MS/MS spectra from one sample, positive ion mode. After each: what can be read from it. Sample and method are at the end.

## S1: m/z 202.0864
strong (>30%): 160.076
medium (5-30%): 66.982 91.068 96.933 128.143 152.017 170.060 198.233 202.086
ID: The ion is C12H12NO2+. A better scan would help confirm this. (p = 0.96). Retention time: 228 s.
Fragment ions: 202.086: C12H12NO2+ (precursor); 170.060: C11H8NO+ loss of CH4O; 160.076: C10H10NO+ loss of C2H2O
Candidates for C12H13NO3 [M+H-H2O]+, with the chance of each: 3-hydroxy-3-(1-methylindol-3-yl)propanoic acid, Cn1cc(C(O)CC(=O)O)c2ccccc21 (0.16); not listed (0.84)

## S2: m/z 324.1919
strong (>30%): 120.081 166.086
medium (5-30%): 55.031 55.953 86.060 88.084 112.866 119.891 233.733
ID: Likely formula C16H22N2O4 ([M+NH4]+, ion C16H26N3O4+). Class: Carboxylic acids and derivatives. (p = 0.72). Retention time: 248 s.
Fragment ions: 166.086: C9H12NO2+; 120.081: C8H10N+; 86.060: C4H8NO+
Candidates for C16H22N2O4 [M+NH4]+, with the chance of each: CCOC(=O)C(Cc1ccccc1)NC(=O)C(C)NC(C)=O (0.21); acetyl-phenylalanylvaline, CC(=O)NC(Cc1ccccc1)C(=O)NC(C(=O)O)C(C)C (0.03); not listed (0.76)

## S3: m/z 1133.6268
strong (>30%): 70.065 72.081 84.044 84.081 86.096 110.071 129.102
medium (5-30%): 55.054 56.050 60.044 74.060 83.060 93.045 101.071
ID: Low-mass fragments fit 129.102 C6H13N2O+, 110.071 C5H8N3+, 101.071 C4H9N2O+, 93.045 C5H5N2+, 86.096 C5H12N+, 84.081 C5H10N+, 84.044 C4H6NO+, 83.060 C4H7N2+, 74.060 C3H8NO+, 72.081 C4H10N+, 70.065 C4H8N+, 60.044 C2H6NO+, 56.050 C3H6N+, 55.054 C4H7+. Possible markers: 110.071 (histidine immonium), 86.096 (leucine or isoleucine immonium), 84.081 (lysine or pipecolate immonium). Formula: undetermined. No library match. Retention time: 250 s.

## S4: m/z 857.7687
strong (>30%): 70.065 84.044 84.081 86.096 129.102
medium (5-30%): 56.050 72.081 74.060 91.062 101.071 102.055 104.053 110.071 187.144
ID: Low-mass fragments fit 129.102 C6H13N2O+, 110.071 C5H8N3+, 102.055 C4H8NO2+, 101.071 C4H9N2O+, 86.096 C5H12N+, 84.081 C5H10N+, 84.044 C4H6NO+, 74.060 C3H8NO+, 72.081 C4H10N+, 70.065 C4H8N+, 56.050 C3H6N+. Possible markers: 110.071 (histidine immonium), 86.096 (leucine or isoleucine immonium), 84.081 (lysine or pipecolate immonium). Formula: undetermined. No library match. Retention time: 267 s.

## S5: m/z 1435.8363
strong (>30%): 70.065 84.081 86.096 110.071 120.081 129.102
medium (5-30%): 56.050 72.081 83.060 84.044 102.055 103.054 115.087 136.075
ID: Low-mass fragments fit 136.075 C8H10NO+, 129.102 C6H13N2O+, 120.081 C8H10N+, 115.087 C5H11N2O+, 110.071 C5H8N3+, 103.054 C8H7+, 102.055 C4H8NO2+, 86.096 C5H12N+, 84.081 C5H10N+, 84.044 C4H6NO+, 83.060 C4H7N2+, 72.081 C4H10N+, 70.065 C4H8N+, 56.050 C3H6N+. Possible markers: 120.081 (phenylalanine immonium), 110.071 (histidine immonium), 86.096 (leucine or isoleucine immonium). Formula: undetermined. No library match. Retention time: 292 s.

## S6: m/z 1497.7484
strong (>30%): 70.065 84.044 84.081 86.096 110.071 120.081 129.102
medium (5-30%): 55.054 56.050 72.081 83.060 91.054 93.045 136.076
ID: Low-mass fragments fit 136.076 C8H10NO+, 129.102 C6H13N2O+, 120.081 C8H10N+, 110.071 C5H8N3+, 93.045 C5H5N2+, 91.054 C7H7+, 86.096 C5H12N+, 84.081 C5H10N+, 84.044 C4H6NO+, 83.060 C4H7N2+, 72.081 C4H10N+, 70.065 C4H8N+, 56.050 C3H6N+, 55.054 C4H7+. Possible markers: 136.076 (tyrosine immonium), 120.081 (phenylalanine immonium), 110.071 (histidine immonium). Formula: undetermined. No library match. Retention time: 295 s.

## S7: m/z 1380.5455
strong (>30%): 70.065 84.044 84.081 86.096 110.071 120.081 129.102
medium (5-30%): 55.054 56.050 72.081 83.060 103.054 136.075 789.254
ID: Low-mass fragments fit 136.075 C8H10NO+, 129.102 C6H13N2O+, 120.081 C8H10N+, 110.071 C5H8N3+, 103.054 C8H7+, 86.096 C5H12N+, 84.081 C5H10N+, 84.044 C4H6NO+, 83.060 C4H7N2+, 72.081 C4H10N+, 70.065 C4H8N+, 56.050 C3H6N+, 55.054 C4H7+. Possible markers: 120.081 (phenylalanine immonium), 110.071 (histidine immonium), 86.096 (leucine or isoleucine immonium). Formula: undetermined. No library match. Retention time: 298 s.

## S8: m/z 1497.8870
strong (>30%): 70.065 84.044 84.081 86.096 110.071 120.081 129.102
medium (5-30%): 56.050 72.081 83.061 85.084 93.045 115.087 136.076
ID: Low-mass fragments fit 136.076 C8H10NO+, 129.102 C6H13N2O+, 120.081 C8H10N+, 115.087 C5H11N2O+, 110.071 C5H8N3+, 93.045 C5H5N2+, 86.096 C5H12N+, 84.081 C5H10N+, 84.044 C4H6NO+, 83.061 C4H7N2+, 72.081 C4H10N+, 70.065 C4H8N+, 56.050 C3H6N+. Possible markers: 136.076 (tyrosine immonium), 120.081 (phenylalanine immonium), 110.071 (histidine immonium). Formula: undetermined. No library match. Retention time: 298 s.

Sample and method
Organism: Mus musculus
Acquired on: Q Exactive
Study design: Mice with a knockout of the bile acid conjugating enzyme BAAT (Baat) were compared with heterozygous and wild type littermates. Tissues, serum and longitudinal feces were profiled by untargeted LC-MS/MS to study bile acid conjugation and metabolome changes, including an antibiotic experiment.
Sample: genotype: wild type; material: ileum; extract: 70% methanol
Data set: BAAT knockout mouse metabolome
Keywords: Mouse, bile acid, BAAT
Accession: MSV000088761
